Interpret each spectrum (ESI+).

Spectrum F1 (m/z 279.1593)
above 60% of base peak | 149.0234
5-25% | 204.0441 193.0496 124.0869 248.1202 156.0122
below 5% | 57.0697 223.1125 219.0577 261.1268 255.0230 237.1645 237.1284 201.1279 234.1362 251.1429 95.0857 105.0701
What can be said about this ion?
C16H23O4+; most likely C16H22O4 as [M+H]+. No structure assigned. Likely class: Benzene and substituted derivatives. Estimated probability 0.86. Retention 1153 s.
Ranked candidates for C16H22O4 [M+H]+: Dibutyl phthalate, CCCCOC(=O)c1ccccc1C(=O)OCCCC 0.15 | Diisobutyl phthalate, CC(C)COC(=O)c1ccccc1C(=O)OCC(C)C 0.10 | Octyl hydrogen phthalate, CCCCCCCCOC(=O)c1ccccc1C(=O)O 0.07 | none of these 0.68
Assigned peaks: 57.0697: C4H9+ | 149.0234: C8H5O3+ | 193.0496: C10H9O4+ (C6H14 lost)

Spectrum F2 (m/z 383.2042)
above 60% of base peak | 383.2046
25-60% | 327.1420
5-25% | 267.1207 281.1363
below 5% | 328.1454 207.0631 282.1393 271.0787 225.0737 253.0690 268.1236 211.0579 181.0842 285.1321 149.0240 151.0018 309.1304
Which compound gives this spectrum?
Likely Tributyl citrate, CCCCOC(=O)CC(O)(CC(=O)OCCCC)C(=O)OCCCC (C18H32O7, [M+Na]+). Likely class: Carboxylic acids and derivatives. Estimated probability 0.87. Retention 1154 s.
Ranked candidates for C18H32O7 [M+Na]+: Tributyl citrate, CCCCOC(=O)CC(O)(CC(=O)OCCCC)C(=O)OCCCC 0.87 | tris(2-methylpropyl) 2-hydroxypropane-1,2,3-tricarboxylate, CC(C)COC(=O)CC(O)(CC(=O)OCC(C)C)C(=O)OCC(C)C 0.06 | none of these 0.07
Assigned peaks: 207.0631: C9H12NaO4+ | 211.0579: C8H12NaO5+ | 225.0737: C9H14NaO5+ | 253.0690: C10H14NaO6+ | 267.1207: C12H20NaO5+ | 271.0787: C10H16NaO7+ | 281.1363: C13H22NaO5+ | 327.1420: C14H24NaO7+ (C4H8 lost) | 383.2046: C18H32NaO7+ precursor

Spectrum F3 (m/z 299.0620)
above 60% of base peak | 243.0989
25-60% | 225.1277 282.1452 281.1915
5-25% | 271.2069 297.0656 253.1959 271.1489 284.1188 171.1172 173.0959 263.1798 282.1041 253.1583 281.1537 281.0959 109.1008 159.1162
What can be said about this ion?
Tentative composition C9H15O11+. Possibly formed in the source. Retention 1154 s.

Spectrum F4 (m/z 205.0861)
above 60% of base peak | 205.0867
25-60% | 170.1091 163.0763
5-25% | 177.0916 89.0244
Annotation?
The ion is C12H13O3+. This scan alone may not settle the call. Estimated probability 0.96. Retention 1157 s.
Assigned peaks: 163.0763: C10H11O2+ (C2H2O lost) | 177.0916: C11H13O2+ (CO lost) | 205.0867: C12H13O3+ precursor

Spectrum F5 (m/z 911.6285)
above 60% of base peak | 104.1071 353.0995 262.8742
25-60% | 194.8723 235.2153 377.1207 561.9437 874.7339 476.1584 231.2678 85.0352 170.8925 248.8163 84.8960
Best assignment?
Tentative composition C45H92NaO16+. Another ion of the same compound would help confirm this. Retention 1160 s.

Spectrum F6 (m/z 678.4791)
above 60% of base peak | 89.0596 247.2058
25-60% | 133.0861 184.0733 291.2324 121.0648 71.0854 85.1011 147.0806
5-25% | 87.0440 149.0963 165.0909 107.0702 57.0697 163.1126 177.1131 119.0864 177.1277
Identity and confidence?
By mass alone: 165.0909 C10H13O2+, 149.0963 C10H13O+, 133.0861 C6H13O3+, 121.0648 C8H9O+, 107.0702 C4H11O3+, 89.0596 C4H9O2+, 87.0440 C4H7O2+, 85.1011 C6H13+, 71.0854 C5H11+, 57.0697 C4H9+. Often a marker: 133.0861 (polyethylene glycol unit), 89.0596 (polyethylene glycol unit); isomers are possible. No formula scored well. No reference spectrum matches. Retention 1162 s.

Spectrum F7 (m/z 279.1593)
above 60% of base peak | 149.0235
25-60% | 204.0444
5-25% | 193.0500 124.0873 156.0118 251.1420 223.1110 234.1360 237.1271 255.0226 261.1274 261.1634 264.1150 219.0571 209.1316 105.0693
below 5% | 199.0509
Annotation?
C16H23O4+; most likely C16H22O4 as [M+H]+. No structure assigned. Likely class: Benzene and substituted derivatives. Estimated probability 0.86. Retention 1162 s.
Assigned peaks: 105.0693: C8H9+ | 149.0235: C8H5O3+ | 193.0500: C10H9O4+ (C6H14 lost)

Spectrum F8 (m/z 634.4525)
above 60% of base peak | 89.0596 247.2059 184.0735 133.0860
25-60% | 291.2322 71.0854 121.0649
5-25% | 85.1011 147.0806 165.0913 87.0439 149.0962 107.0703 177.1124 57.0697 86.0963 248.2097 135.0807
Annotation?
By mass alone: 165.0913 C10H13O2+, 149.0962 C10H13O+, 135.0807 C9H11O+, 133.0860 C6H13O3+, 121.0649 C8H9O+, 107.0703 C4H11O3+, 89.0596 C4H9O2+, 87.0439 C4H7O2+, 86.0963 C5H12N+, 85.1011 C6H13+, 71.0854 C5H11+, 57.0697 C4H9+. Often a marker: 133.0860 (polyethylene glycol unit), 89.0596 (polyethylene glycol unit); isomers are possible. No formula scored well. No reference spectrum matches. Retention 1162 s.

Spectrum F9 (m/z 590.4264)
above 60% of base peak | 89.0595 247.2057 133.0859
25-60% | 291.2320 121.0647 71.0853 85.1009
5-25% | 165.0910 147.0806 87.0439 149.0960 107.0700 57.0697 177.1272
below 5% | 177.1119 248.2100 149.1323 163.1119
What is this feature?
[M+NH4]+ of C31H56O9; a weak lead is CCCCCCCCCc1ccc(OCCOCCOCCOCCOCCOCCOCCOCCO)cc1 or something close to it. Likely class: Phenol ethers. Estimated probability 0.52. Retention 1163 s.
Ranked candidates for C31H56O9 [M+NH4]+: CCCCCCCCCc1ccc(OCCOCCOCCOCCOCCOCCOCCOCCO)cc1 0.30 | CCCCCCC(C)(C)c1ccc(OCCOCCOCCOCCOCCOCCOCCOCCO)cc1 0.20 | none of these 0.50
Assigned peaks: 57.0697: C4H9+ | 71.0853: C5H11+ | 85.1009: C6H13+ | 87.0439: C4H7O2+ | 107.0700: C4H11O3+ | 121.0647: C8H9O+ | 147.0806: C10H11O+ | 149.0960: C10H13O+ | 165.0910: C10H13O2+ | 177.1272: C12H17O+ | 247.2057: C17H27O+ | 291.2320: C19H31O2+

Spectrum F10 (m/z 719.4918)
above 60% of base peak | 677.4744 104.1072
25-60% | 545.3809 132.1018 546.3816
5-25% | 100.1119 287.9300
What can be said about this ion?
Tentative composition C36H72NaO12+. Another ion of the same compound would help confirm this. Retention 1175 s.

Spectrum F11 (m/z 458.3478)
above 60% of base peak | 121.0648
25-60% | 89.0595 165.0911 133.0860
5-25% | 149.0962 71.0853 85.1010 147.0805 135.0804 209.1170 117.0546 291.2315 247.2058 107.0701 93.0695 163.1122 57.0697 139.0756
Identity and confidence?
[M+NH4]+ of C25H44O6; a weak lead is CCCCCCCCCc1ccc(OCCOCCOCCOCCOCCO)cc1 or something close to it. Likely class: Benzene and substituted derivatives. Estimated probability 0.51. Retention 1179 s.
Ranked candidates for C25H44O6 [M+NH4]+: CCCCCCCCCc1ccc(OCCOCCOCCOCCOCCO)cc1 0.17 | CCCCCCC(C)(C)c1ccc(OCCOCCOCCOCCOCCO)cc1 0.13 | none of these 0.70
Assigned peaks: 57.0697: C4H9+ | 71.0853: C5H11+ | 85.1010: C6H13+ | 93.0695: C7H9+ | 107.0701: C4H11O3+ | 117.0546: C5H9O3+ | 121.0648: C8H9O+ | 135.0804: C9H11O+ | 139.0756: C8H11O2+ | 147.0805: C10H11O+ | 149.0962: C10H13O+ | 163.1122: C11H15O+ | 165.0911: C10H13O2+ | 209.1170: C12H17O3+ | 247.2058: C17H27O+

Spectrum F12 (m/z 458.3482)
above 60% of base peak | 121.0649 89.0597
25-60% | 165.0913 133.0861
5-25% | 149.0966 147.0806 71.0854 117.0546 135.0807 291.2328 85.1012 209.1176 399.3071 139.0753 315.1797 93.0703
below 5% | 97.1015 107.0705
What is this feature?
[M+NH4]+ of C25H44O6; a weak lead is CCCCCCCCCc1ccc(OCCOCCOCCOCCOCCO)cc1 or something close to it. Likely class: Benzene and substituted derivatives. Estimated probability 0.51. Retention 1179 s.
Ranked candidates for C25H44O6 [M+NH4]+: CCCCCCCCCc1ccc(OCCOCCOCCOCCOCCO)cc1 0.17 | CCCCCCC(C)(C)c1ccc(OCCOCCOCCOCCOCCO)cc1 0.13 | none of these 0.70
Assigned peaks: 71.0854: C5H11+ | 85.1012: C6H13+ | 93.0703: C7H9+ | 97.1015: C7H13+ | 107.0705: C4H11O3+ | 117.0546: C5H9O3+ | 121.0649: C8H9O+ | 135.0807: C9H11O+ | 139.0753: C8H11O2+ | 147.0806: C10H11O+ | 149.0966: C10H13O+ | 165.0913: C10H13O2+ | 209.1176: C12H17O3+ | 315.1797: C16H27O6+

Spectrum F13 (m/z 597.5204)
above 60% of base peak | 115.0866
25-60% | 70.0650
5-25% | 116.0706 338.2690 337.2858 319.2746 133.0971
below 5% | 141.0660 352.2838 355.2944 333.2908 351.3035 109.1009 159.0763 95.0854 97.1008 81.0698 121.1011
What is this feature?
C35H69N2O5+; most likely C35H68N2O5 as [M+H]+. No structure assigned. Likely class: Carboxylic acids and derivatives. Estimated probability 0.99. Retention 1204 s.
Ranked candidates for C35H68N2O5 [M+H]+: CCCCCCCCCCCCC(CC(=O)NC(CCCN)C(=O)O)OC(=O)CCCCCCCCCCCC(C)C (in silico) 0.10 | CC(C)CCCCCCCCCCCC(=O)OC(CCCCCCCCCC(C)C)CC(=O)NC(CCCN)C(=O)O (in silico) 0.05 | CCCCCCCCCCCCCCC(=O)OC(CCCCCCC)CCCCCCC(=O)NC(CCCN)C(=O)O 0.03 | 5-amino-2-(9-undecanoyloxynonadecanoylamino)pentanoic acid, CCCCCCCCCCC(=O)OC(CCCCCCCCCC)CCCCCCCC(=O)NC(CCCN)C(=O)O 0.03 | none of these 0.79
Assigned peaks: 70.0650: C4H8N+ | 115.0866: C5H11N2O+ | 116.0706: C5H10NO2+ | 133.0971: C5H13N2O2+ | 319.2746: C20H35N2O+ | 337.2858: C20H37N2O2+ | 338.2690: C20H36NO3+

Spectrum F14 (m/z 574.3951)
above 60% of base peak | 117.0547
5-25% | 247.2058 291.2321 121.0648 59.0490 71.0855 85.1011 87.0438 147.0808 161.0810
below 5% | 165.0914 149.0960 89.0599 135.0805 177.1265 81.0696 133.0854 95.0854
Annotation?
[M+NH4]+ of C30H52O9; a weak lead is CCCCCCCCCc1ccc(OCCOCCOCCOCCOCCOCCOCC(=O)OC)cc1 or something close to it. Likely class: Phenol ethers. Estimated probability 0.53. Retention 1215 s.
Ranked candidates for C30H52O9 [M+NH4]+: CCCCCCCCCc1ccc(OCCOCCOCCOCCOCCOCCOCC(=O)OC)cc1 0.41 | CCCCCCCCCc1ccc(OCCOCCOCCOCCOCCOCCOCCC(=O)O)cc1 0.19 | none of these 0.40
Assigned peaks: 59.0490: C3H7O+ | 71.0855: C5H11+ | 85.1011: C6H13+ | 87.0438: C4H7O2+ | 117.0547: C5H9O3+ | 121.0648: C8H9O+ | 147.0808: C10H11O+ | 161.0810: C7H13O4+ | 165.0914: C10H13O2+ | 247.2058: C17H27O+ | 291.2321: C19H31O2+

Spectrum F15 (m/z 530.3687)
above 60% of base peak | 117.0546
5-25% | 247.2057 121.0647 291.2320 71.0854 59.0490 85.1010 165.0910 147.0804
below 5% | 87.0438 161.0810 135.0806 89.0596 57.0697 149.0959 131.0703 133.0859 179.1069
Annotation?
[M+NH4]+ of C28H48O8; a weak lead is CCCCCCCCCc1ccc(OCCOCCOCCOCCOCCOCC(=O)OC)cc1 or something close to it. Estimated probability 0.51. Retention 1217 s.
Ranked candidates for C28H48O8 [M+NH4]+: CCCCCCCCCc1ccc(OCCOCCOCCOCCOCCOCC(=O)OC)cc1 0.27 | CCCCCCC(C)(C)c1ccc(OCCOCCOCCOCCOCCOCC(=O)OC)cc1 (in silico) 0.09 | none of these 0.64
Assigned peaks: 59.0490: C3H7O+ | 71.0854: C5H11+ | 85.1010: C6H13+ | 87.0438: C4H7O2+ | 117.0546: C5H9O3+ | 121.0647: C8H9O+ | 147.0804: C10H11O+ | 161.0810: C7H13O4+ | 165.0910: C10H13O2+ | 247.2057: C17H27O+ | 291.2320: C19H31O2+

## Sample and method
Source given for the study: environmental samples
Mass spectrometer: Q Exactive
Study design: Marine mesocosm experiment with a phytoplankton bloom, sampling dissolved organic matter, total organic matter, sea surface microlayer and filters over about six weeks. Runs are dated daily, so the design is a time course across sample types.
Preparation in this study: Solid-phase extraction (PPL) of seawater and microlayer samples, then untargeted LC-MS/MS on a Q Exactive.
This injection: setting: seaspray mesocosm; extract: solid-phase extraction (PPL); material: total organic matter
Data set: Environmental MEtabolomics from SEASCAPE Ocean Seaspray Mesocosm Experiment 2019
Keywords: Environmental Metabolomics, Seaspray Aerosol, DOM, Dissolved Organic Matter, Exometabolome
